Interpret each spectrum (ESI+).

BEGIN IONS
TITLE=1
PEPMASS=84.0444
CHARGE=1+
41.039 276 C3H5+ (HNCO lost)
55.018 35
56.050 999 C3H6N+ (CO lost)
84.044 149 precursor
END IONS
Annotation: C4H6NO+; most likely C4H5NO as [M+H]+. No structure assigned. Confidence 0.78. Eluted at 2283 s.
Structure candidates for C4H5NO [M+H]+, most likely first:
  1H-pyrrol-2-ol, Oc1ccc[nH]1, p=0.04
  3-methylideneazetidin-2-one, C=C1CNC1=O, p=0.04
  allyl isocyanate, C=CCN=C=O, p=0.04
  not listed, p=0.88

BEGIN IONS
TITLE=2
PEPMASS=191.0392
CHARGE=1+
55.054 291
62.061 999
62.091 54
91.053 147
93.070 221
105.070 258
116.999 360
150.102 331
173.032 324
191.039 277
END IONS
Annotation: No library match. Formula: undetermined. Low-mass fragments fit 93.070 C7H9+. Eluted at 2288 s.

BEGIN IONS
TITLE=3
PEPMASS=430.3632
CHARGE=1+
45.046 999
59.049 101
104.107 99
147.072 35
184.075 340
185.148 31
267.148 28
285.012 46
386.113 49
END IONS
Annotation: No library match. Candidate ion formulas, none certain: C23H48N3O4+ 0.57. Top candidate: [M+H]+ of C23H47N3O4. If C23H48N3O4+: main product ions: 104.107 C5H14NO+, 59.049 C3H7O+. Eluted at 2294 s.

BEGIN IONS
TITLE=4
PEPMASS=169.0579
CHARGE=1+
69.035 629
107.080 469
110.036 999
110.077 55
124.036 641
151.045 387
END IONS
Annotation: Ion formula C5H10N2NaO3+; adduct and structure open. This ion alone may not settle the call. Much of the strong signal is not assigned to this ion. Eluted at 2311 s.

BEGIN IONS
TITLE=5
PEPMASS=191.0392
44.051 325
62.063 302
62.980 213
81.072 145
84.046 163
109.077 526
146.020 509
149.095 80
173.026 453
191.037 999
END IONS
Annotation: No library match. Formula: undetermined. Eluted at 2323 s.

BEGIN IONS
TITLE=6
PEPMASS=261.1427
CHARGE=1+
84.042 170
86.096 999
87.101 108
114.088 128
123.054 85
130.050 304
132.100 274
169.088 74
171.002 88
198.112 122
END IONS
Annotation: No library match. Formula: undetermined. Losses from the precursor: C5H7NO3 to 132.100. Low-mass fragments fit 130.050 C5H8NO3+, 86.096 C5H12N+. Eluted at 2327 s.

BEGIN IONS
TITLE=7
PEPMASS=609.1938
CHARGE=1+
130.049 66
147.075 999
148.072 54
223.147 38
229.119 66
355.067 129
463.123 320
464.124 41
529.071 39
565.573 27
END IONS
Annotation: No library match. Candidate ion formulas, none certain: C27H33N2O14+ 0.08. Low-mass fragments fit 147.075 C5H11N2O3+. Eluted at 2327 s.

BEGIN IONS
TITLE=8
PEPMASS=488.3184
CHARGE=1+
45.034 73 C2H5O+
45.045 128
86.095 65
150.015 138
175.118 654 C6H15N4O2+
254.999 50
271.174 117
287.135 56 C11H19N4O5+
314.202 192 C10H28N5O6+
488.316 999 precursor
END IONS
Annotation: Best ion formula, uncertain: C21H42N7O6+. Confidence 0.59. Eluted at 2348 s.

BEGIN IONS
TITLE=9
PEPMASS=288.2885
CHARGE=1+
43.054 250 C3H7+
44.050 395 C2H6N+
70.065 442 C4H8N+
73.029 176 C3H5O2+
88.077 526 C4H10NO+
106.086 229 C4H12NO2+
116.069 182
138.019 195
242.163 292
288.288 999 precursor
END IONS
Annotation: C17H38NO2+; most likely C17H37NO2 as [M+H]+. No structure assigned. Confidence 0.72. Eluted at 2349 s.

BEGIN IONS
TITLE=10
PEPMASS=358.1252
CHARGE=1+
60.080 79 C3H10N+
104.107 999 C5H14NO+
125.000 124 C2H6O4P+
133.084 62
139.067 46
175.058 62
177.085 186
184.074 761 C5H15NO4P+
338.046 46
358.127 139 precursor
END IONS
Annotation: A weak lead: LPC 4:1;O2, C12H24NO9P, [M+H]+. Confidence 0.54. Eluted at 2359 s.

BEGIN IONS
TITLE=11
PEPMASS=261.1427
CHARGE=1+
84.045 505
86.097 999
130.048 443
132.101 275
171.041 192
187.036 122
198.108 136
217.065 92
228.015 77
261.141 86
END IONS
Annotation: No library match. Formula: undetermined. Losses from the precursor: C5H7NO3 to 132.101. Low-mass fragments fit 86.097 C5H12N+. Eluted at 2360 s.

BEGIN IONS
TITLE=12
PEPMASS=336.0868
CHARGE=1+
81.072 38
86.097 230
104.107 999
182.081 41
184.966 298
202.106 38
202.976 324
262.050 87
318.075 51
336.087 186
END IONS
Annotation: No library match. Formula: undetermined. Low-mass fragments fit 104.107 C5H14NO+, 86.097 C5H12N+. Eluted at 2404 s.

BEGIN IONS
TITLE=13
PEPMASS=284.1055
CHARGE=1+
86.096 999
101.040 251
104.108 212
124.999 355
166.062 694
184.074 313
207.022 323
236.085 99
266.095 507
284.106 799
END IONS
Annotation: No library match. Candidate ion formulas, none certain: C12H18N3O3S+ 0.74. Top candidate: [M+H]+ of C12H17N3O3S. If C12H18N3O3S+: assigned ions: 266.095 C12H16N3O2S+, 236.085 C11H14N3OS+, 207.022 C9H7N2O2S+, 184.074 C4H14N3O3S+, 166.062 C7H8N3O2+, 124.999 C4HN2O3+, 86.096 C5H12N+. Losses from the precursor: H2O to 266.095. Eluted at 2405 s.

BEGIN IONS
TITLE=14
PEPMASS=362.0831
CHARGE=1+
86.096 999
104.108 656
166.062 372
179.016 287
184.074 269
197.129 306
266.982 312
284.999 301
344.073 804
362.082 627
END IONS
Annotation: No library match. Candidate ion formulas, none certain: C13H20N3O5S2+ 0.11. Losses from the precursor: H2O to 344.073. Low-mass fragments fit 104.108 C5H14NO+, 86.096 C5H12N+. Eluted at 2423 s.

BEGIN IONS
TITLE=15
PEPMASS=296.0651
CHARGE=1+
84.045 77 C4H6NO+
86.097 434 C5H12N+
104.107 999 C5H14NO+
120.080 58 C8H10N+
121.084 22
186.090 30
187.096 53
191.144 24
236.990 69
296.063 45 precursor
END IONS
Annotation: Tentatively Glycero-3-phosphocholine, C[N+](C)(C)CCOP(=O)([O-])OCC(O)CO (C8H20NO6P, [M+K]+). Class: Glycerophospholipids. Confidence 0.66. Eluted at 2427 s.
Structure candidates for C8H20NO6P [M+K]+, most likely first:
  Glycero-3-phosphocholine, C[N+](C)(C)CCOP(=O)([O-])OCC(O)CO, p=0.66
  not listed, p=0.34

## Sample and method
Sample origin: Homo sapiens
Mass spectrometer: 6545 Q-TOF LC/MS
Dataset: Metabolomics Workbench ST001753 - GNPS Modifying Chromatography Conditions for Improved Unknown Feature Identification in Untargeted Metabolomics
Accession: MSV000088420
